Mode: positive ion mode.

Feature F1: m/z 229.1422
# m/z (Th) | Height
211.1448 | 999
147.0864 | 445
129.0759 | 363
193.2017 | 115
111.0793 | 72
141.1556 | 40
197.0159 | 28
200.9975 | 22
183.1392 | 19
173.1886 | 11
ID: Ion formula probably C12H21O4+. A better scan would help confirm this. Some main peaks are unassigned, so the spectrum may be mixed. Observed at 0.1 min.

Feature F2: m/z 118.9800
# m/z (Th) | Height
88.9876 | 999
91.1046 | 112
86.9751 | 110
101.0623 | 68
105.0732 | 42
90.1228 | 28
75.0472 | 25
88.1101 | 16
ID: Likely inorganic or metal-containing ion. A better scan would help confirm this. Estimated probability 0.78. Observed at 0.2 min.

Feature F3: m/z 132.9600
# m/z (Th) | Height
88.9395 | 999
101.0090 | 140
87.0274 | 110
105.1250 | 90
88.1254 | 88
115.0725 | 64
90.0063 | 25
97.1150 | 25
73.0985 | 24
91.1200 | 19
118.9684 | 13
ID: Likely inorganic or metal-containing ion. A better scan would help confirm this. Estimated probability 0.78. Observed at 0.5 min.

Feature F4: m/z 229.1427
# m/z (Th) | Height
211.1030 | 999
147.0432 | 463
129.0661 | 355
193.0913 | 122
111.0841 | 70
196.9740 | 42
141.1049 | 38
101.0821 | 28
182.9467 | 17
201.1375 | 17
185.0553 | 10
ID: Ion formula probably C12H21O4+. A better scan would help confirm this. Some main peaks are unassigned, so the spectrum may be mixed. Observed at 0.7 min.

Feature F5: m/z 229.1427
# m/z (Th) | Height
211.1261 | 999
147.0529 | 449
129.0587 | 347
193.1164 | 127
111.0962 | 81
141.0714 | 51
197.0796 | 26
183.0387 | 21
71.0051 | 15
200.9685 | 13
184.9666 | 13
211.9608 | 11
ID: Ion formula probably C12H21O4+. A better scan would help confirm this. Some main peaks are unassigned, so the spectrum may be mixed. Observed at 1.1 min.

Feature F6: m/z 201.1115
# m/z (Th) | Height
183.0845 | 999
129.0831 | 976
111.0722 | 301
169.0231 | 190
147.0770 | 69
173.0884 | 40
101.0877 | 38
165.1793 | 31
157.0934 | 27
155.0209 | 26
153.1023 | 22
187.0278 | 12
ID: Ion formula probably C10H17O4+. A better scan would help confirm this. Some main peaks are unassigned, so the spectrum may be mixed. Observed at 1.1 min.

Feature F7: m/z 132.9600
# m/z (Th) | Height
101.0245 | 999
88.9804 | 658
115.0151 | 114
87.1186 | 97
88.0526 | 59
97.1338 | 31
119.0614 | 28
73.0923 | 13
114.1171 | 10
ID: Likely inorganic or metal-containing ion. A better scan would help confirm this. Estimated probability 0.78. Observed at 1.4 min.

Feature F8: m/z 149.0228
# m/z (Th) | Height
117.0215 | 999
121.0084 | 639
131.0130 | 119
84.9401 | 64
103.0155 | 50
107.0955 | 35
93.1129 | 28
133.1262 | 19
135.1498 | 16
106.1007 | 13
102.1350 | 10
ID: Ion formula probably C8H5O3+. A better scan would help confirm this. Some main peaks are unassigned, so the spectrum may be mixed. Observed at 1.4 min.

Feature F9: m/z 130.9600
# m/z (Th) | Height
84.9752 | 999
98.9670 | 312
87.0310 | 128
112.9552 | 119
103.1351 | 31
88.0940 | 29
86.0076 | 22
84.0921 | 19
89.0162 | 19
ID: Likely inorganic or metal-containing ion. A better scan would help confirm this. Estimated probability 0.78. Observed at 1.4 min.

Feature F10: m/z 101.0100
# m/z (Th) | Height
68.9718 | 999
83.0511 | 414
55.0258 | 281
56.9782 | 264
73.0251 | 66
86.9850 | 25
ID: Likely inorganic or metal-containing ion. A better scan would help confirm this. Estimated probability 0.78. Observed at 1.4 min.

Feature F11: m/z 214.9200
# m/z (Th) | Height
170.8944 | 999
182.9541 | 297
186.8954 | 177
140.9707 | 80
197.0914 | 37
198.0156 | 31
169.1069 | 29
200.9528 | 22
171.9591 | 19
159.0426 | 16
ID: Likely inorganic or metal-containing ion. A better scan would help confirm this. Estimated probability 0.78. Observed at 1.6 min.

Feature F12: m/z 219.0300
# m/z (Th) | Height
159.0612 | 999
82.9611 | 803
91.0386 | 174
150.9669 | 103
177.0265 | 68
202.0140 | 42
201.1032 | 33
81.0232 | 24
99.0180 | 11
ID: Likely inorganic or metal-containing ion. A better scan would help confirm this. Estimated probability 0.78. Observed at 1.8 min.

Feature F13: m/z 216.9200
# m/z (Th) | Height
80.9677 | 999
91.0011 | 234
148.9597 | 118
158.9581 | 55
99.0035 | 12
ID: Likely inorganic or metal-containing ion. A better scan would help confirm this. Estimated probability 0.78. Observed at 1.8 min.

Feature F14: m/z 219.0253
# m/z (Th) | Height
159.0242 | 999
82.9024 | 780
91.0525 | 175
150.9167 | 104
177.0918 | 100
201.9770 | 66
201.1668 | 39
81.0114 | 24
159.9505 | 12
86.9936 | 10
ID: Likely inorganic or metal-containing ion. A better scan would help confirm this. Estimated probability 0.76. Observed at 1.8 min.

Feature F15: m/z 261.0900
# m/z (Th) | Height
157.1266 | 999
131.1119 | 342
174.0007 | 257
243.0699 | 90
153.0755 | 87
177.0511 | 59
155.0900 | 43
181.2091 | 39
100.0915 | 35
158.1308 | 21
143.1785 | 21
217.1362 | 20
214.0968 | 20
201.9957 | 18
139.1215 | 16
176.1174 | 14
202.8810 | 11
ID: Ion formula C8H18N2NaO4S+; adduct and structure open. A better scan would help confirm this. Some main peaks are unassigned, so the spectrum may be mixed. Observed at 1.8 min.

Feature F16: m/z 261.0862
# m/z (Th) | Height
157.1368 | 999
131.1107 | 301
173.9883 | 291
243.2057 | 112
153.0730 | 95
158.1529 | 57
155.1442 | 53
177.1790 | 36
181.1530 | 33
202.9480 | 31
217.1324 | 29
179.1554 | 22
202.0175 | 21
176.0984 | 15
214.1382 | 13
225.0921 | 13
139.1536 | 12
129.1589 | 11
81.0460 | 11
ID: Ion formula C8H18N2NaO4S+; adduct and structure open. A better scan would help confirm this. Some main peaks are unassigned, so the spectrum may be mixed. Observed at 1.8 min.

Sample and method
Organism: Homo sapiens
Mass spectrometer: LTQ Orbitrap Velos (Thermo Scientific)
Material: maternal plasma
Title: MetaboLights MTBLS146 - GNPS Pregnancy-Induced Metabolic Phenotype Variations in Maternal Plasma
